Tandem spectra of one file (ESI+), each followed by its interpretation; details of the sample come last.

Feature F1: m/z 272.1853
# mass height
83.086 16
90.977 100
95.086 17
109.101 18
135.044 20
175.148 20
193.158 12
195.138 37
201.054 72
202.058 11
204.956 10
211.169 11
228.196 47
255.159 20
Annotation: Composition C14H26NO4+; not identified further. Confidence 0.99. Elutes at 253 s.
Fragment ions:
  83.086 C6H11+ (loss of C8H15NO4)
  95.086 C7H11+ (loss of C7H15NO4)
  109.101 C8H13+ (loss of C6H13NO4)
  135.044 C8H7O2+ (loss of C6H19NO2)
  175.148 C13H19+ (loss of CH7NO4)
  193.158 C13H21O+ (loss of CH5NO3)
  195.138 C12H19O2+ (loss of C2H7NO2)
  211.169 C13H23O2+ (loss of CH3NO2)
  228.196 C13H26NO2+ (loss of CO2)
  255.159 C14H23O4+ (loss of NH3)

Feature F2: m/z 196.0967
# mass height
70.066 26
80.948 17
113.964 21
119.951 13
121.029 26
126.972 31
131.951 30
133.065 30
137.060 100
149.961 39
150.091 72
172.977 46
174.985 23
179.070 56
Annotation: Likely formula C10H13NO3 ([M+H]+, ion C10H14NO3+). Confidence 0.79. Elutes at 46 s.
Possible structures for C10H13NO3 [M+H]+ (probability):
  2-amino-3-(4-methoxyphenyl)propanoic acid, COc1ccc(CC(N)C(=O)O)cc1 (0.14)
  other (0.86)
Fragment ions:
  70.066 C4H8N+ (loss of C6H6O3)
  121.029 C7H5O2+ (loss of C3H9NO)
  133.065 C9H9O+ (loss of CH5NO2)
  137.060 C8H9O2+ (loss of C2H5NO)
  150.091 C9H12NO+ (loss of CH2O2)
  179.070 C10H11O3+ (loss of NH3)

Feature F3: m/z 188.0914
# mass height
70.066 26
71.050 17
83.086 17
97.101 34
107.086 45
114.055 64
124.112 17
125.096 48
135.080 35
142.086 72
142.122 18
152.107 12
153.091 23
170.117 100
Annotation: Best ion formula, uncertain: C8H14NO4+. Elutes at 149 s.

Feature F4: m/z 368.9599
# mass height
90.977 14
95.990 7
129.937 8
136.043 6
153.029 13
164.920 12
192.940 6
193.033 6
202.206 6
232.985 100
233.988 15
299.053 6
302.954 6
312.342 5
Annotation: Likely inorganic or metal-containing ion. Confidence 0.80. Elutes at 136 s.

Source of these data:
Sample origin: Homo sapiens
Acquired on: Q Exactive
Run details: material: blood plasma
Dataset: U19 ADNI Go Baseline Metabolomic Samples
